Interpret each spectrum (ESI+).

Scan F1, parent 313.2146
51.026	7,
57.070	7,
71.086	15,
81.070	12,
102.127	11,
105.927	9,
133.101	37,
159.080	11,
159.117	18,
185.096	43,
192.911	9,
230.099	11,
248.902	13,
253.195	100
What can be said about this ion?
Tentative composition C21H29O2+. (p = 0.75). Observed at 6.3 min.
Peak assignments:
253.195 = C19H25+ loss of C2H4O2
185.096 = C13H13O+
159.117 = C12H15+
159.080 = C11H11O+
133.101 = C10H13+
81.070 = C6H9+
71.086 = C5H11+
57.070 = C4H9+

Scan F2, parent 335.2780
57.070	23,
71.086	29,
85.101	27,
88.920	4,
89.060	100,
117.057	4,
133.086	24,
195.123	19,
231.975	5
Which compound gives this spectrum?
Tentatively 2-[2-[2-(2-decoxyethoxy)ethoxy]ethoxy]ethanol, CCCCCCCCCCOCCOCCOCCOCCO or a related isomer (C18H38O5, [M+H]+). Likely class: Organooxygen compounds. (p = 0.69). Observed at 6.3 min.
Ranked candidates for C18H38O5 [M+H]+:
2-[2-[2-(2-decoxyethoxy)ethoxy]ethoxy]ethanol, CCCCCCCCCCOCCOCCOCCOCCO: 0.69
not listed: 0.31
Peak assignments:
195.123 = C8H19O5+
85.101 = C6H13+
71.086 = C5H11+
57.070 = C4H9+

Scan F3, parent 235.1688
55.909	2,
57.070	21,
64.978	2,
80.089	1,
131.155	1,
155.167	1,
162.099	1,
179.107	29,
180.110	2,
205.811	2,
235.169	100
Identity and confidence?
Tentatively 3,5-Ditert-butyl-4-hydroxybenzaldehyde, CC(C)(C)c1cc(C=O)cc(C(C)(C)C)c1O (C15H22O2, [M+H]+). (p = 0.68). Observed at 6.3 min.
Ranked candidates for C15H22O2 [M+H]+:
3,5-Ditert-butyl-4-hydroxybenzaldehyde, CC(C)(C)c1cc(C=O)cc(C(C)(C)C)c1O: 0.68
3,5-Di-tert-butylsalicylaldehyde, CC(C)(C)c1cc(C=O)c(O)c(C(C)(C)C)c1: 0.19
3,5-Di-tert-butylbenzoic acid, CC(C)(C)c1cc(C(=O)O)cc(C(C)(C)C)c1: 0.03
not listed: 0.10
Peak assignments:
235.169 = C15H23O2+ precursor
179.107 = C11H15O2+ loss of C4H8
57.070 = C4H9+

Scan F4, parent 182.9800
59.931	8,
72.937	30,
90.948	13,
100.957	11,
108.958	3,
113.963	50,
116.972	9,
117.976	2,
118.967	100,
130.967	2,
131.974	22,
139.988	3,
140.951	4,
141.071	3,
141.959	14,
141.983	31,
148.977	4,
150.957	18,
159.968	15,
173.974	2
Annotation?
Reads as inorganic or metal-containing ion. (p = 0.80). Observed at 6.4 min.

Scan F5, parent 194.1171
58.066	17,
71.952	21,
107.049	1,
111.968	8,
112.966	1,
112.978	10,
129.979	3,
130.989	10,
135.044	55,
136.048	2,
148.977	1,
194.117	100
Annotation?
C11H16NO2+; most likely C11H16NO2 as [M]+. No structure assigned. (p = 0.81). Observed at 6.3 min.
Ranked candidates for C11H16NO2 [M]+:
(4-carboxyphenyl)methyl-trimethylazanium, C[N+](C)(C)Cc1ccc(C(=O)O)cc1: 0.48
(3-carboxyphenyl)methyl-trimethylazanium, C[N+](C)(C)Cc1cccc(C(=O)O)c1: 0.03
not listed: 0.49
Peak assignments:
194.117 = C11H16NO2+ precursor
135.044 = C8H7O2+ loss of C3H9N
58.066 = C3H8N+

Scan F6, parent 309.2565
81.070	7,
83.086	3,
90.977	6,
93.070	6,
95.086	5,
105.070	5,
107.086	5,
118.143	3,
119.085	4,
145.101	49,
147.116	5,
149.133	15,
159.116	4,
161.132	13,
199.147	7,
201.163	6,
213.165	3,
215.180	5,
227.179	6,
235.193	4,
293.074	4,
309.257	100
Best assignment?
Tentative composition C23H33+. (p = 0.58). Observed at 6.4 min.
Peak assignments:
309.257 = C23H33+ precursor
227.179 = C17H23+ loss of C6H10
215.180 = C16H23+ loss of C7H10
213.165 = C16H21+ loss of C7H12
201.163 = C15H21+
161.132 = C12H17+
159.116 = C12H15+
149.133 = C11H17+
145.101 = C11H13+
119.085 = C9H11+
107.086 = C8H11+
105.070 = C8H9+
95.086 = C7H11+
93.070 = C7H9+
83.086 = C6H11+
81.070 = C6H9+

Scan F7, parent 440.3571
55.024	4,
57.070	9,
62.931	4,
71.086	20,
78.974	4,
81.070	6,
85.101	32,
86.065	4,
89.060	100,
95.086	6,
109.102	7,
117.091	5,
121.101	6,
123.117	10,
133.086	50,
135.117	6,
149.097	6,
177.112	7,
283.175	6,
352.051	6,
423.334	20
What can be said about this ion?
Tentatively CCCCCCCCCCOCCOCCOCCOCCOCCOCCO or a related isomer (C22H46O7, [M+NH4]+). Likely class: Organooxygen compounds. (p = 0.61). Observed at 6.3 min.
Ranked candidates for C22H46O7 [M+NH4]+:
CCCCCCCCCCOCCOCCOCCOCCOCCOCCO: 0.61
CC(C)CCCCCCCOCCOCCOCCOCCOCCOCCO: 0.06
not listed: 0.33
Peak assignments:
423.334 = C22H47O7+ loss of NH3
283.175 = C12H27O7+
177.112 = C8H17O4+
149.097 = C10H13O+
135.117 = C10H15+
133.086 = C6H13O3+
123.117 = C9H15+
121.101 = C9H13+
117.091 = C6H13O2+
109.102 = C8H13+
95.086 = C7H11+
89.060 = C4H9O2+
85.101 = C6H13+
81.070 = C6H9+
71.086 = C5H11+
57.070 = C4H9+

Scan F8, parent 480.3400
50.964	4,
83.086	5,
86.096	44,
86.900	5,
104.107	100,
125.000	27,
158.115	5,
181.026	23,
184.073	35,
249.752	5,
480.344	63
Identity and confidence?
Small ions: 104.107 C5H14NO+, 86.096 C5H12N+. Observed at 6.4 min.

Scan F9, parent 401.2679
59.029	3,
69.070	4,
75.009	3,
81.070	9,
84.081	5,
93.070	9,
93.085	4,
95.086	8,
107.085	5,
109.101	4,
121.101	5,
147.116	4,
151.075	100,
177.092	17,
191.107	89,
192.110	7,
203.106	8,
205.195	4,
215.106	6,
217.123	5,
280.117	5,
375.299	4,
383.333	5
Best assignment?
Tentatively 11'-carboxy-gamma-tocotrienol, CC(=CCCC1(C)CCc2cc(O)c(C)c(C)c2O1)CCC=C(C)CCC(=O)O (C25H36O4, [M+H]+). (p = 0.54). Observed at 6.3 min.
Ranked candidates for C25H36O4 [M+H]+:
11'-carboxy-gamma-tocotrienol, CC(=CCCC1(C)CCc2cc(O)c(C)c(C)c2O1)CCC=C(C)CCC(=O)O: 0.54
not listed: 0.46
Peak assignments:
217.123 = C14H17O2+
215.106 = C14H15O2+
205.195 = C15H25+
203.106 = C13H15O2+
191.107 = C12H15O2+
177.092 = C11H13O2+
151.075 = C9H11O2+
121.101 = C9H13+
107.085 = C8H11+
95.086 = C7H11+
93.070 = C7H9+
81.070 = C6H9+
69.070 = C5H9+

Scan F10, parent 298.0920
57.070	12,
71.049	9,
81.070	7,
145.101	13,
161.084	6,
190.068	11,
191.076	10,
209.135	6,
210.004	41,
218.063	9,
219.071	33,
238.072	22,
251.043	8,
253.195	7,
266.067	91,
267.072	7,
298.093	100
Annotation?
C14H20NO2S2+; most likely C14H19NO2S2 as [M+H]+. No structure assigned. (p = 0.85). Observed at 6.4 min.
Peak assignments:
298.093 = C14H20NO2S2+ precursor
266.067 = C13H16NOS2+ loss of CH4O
238.072 = C12H16NS2+ loss of C2H4O2
219.071 = C12H13NOS+•
218.063 = C12H12NOS+ loss of C2H8OS
210.004 = C9H8NOS2+ loss of C5H12O
191.076 = C11H13NS+•
190.068 = C11H12NS+
145.101 = C11H13+
81.070 = C6H9+
71.049 = C4H7O+
57.070 = C4H9+

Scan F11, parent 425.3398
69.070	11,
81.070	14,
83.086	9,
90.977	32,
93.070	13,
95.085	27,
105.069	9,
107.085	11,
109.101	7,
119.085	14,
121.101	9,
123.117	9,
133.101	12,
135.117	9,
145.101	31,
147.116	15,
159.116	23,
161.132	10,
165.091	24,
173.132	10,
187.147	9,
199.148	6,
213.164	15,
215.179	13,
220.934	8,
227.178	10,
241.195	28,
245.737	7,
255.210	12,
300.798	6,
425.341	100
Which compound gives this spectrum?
Tentative composition C29H45O2+. (p = 0.84). Observed at 6.5 min.
Peak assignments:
425.341 = C29H45O2+ precursor
255.210 = C19H27+
241.195 = C18H25+
227.178 = C17H23+
215.179 = C16H23+
213.164 = C16H21+
199.148 = C15H19+
187.147 = C14H19+
173.132 = C13H17+
165.091 = C10H13O2+
161.132 = C12H17+
159.116 = C12H15+
145.101 = C11H13+
135.117 = C10H15+
133.101 = C10H13+
123.117 = C9H15+
121.101 = C9H13+
119.085 = C9H11+
109.101 = C8H13+
107.085 = C8H11+
105.069 = C8H9+
95.085 = C7H11+
93.070 = C7H9+
83.086 = C6H11+
81.070 = C6H9+
69.070 = C5H9+

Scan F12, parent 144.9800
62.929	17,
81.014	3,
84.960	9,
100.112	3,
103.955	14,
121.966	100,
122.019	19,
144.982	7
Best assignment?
Reads as inorganic or metal-containing ion. (p = 0.80). Observed at 6.3 min.

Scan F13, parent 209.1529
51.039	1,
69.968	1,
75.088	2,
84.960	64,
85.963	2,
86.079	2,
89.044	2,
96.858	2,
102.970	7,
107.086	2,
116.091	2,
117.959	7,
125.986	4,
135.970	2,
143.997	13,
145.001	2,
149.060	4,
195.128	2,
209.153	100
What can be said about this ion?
Tentative composition C13H21O2+. This scan alone may not settle the call. Observed at 6.3 min.

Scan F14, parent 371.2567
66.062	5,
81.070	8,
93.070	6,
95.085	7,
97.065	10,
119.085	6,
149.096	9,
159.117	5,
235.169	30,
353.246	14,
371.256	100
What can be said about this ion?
C24H35O3+; most likely C24H34O3 as [M+H]+. No structure assigned. (p = 0.76). Observed at 6.2 min.
Ranked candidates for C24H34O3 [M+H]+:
3-oxochola-4,6-dien-24-oate, CC(CCC(=O)O)C1CCC2C3C=CC4=CC(=O)CCC4(C)C3CCC12C: 0.39
not listed: 0.61
Peak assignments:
371.256 = C24H35O3+ precursor
235.169 = C15H23O2+
159.117 = C12H15+
149.096 = C10H13O+
119.085 = C9H11+
97.065 = C6H9O+
95.085 = C7H11+
93.070 = C7H9+
81.070 = C6H9+

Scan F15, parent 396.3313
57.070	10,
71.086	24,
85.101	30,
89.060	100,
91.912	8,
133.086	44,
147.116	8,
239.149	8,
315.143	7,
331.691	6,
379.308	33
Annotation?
Tentatively 2-[2-[2-[2-(2-decoxyethoxy)ethoxy]ethoxy]ethoxy]ethanol, CCCCCCCCCCOCCOCCOCCOCCOCCO or a related isomer (C20H42O6, [M+NH4]+). (p = 0.51). Observed at 6.3 min.
Ranked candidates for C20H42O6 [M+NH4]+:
2-[2-[2-[2-(2-decoxyethoxy)ethoxy]ethoxy]ethoxy]ethanol, CCCCCCCCCCOCCOCCOCCOCCOCCO: 0.51
CCCCC(C)CCCCOCCOCCOCCOCCOCCO: 0.06
CCCCCCC(C)CCOCCOCCOCCOCCOCCO: 0.05
CC(C)CCCCCCCOCCOCCOCCOCCOCCO: 0.04
CCCCCC(C)CCCOCCOCCOCCOCCOCCO: 0.04
not listed: 0.30
Peak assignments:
239.149 = C10H23O6+
147.116 = C11H15+
133.086 = C6H13O3+
89.060 = C4H9O2+
85.101 = C6H13+
71.086 = C5H11+
57.070 = C4H9+

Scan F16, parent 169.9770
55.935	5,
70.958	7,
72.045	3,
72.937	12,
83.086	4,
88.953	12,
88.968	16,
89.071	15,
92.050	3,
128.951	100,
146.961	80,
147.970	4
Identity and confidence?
Reads as inorganic or metal-containing ion. (p = 0.80). Observed at 6.3 min.

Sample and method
Organism or sample type: Rattus norvegicus
Acquired on: Q Exactive
Preparation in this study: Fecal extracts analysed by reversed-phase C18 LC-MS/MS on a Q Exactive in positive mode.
Run details: material: feces; setting: normal light-dark cycle; treatment: control diet
Project: ONR Primary - Rat - fecal
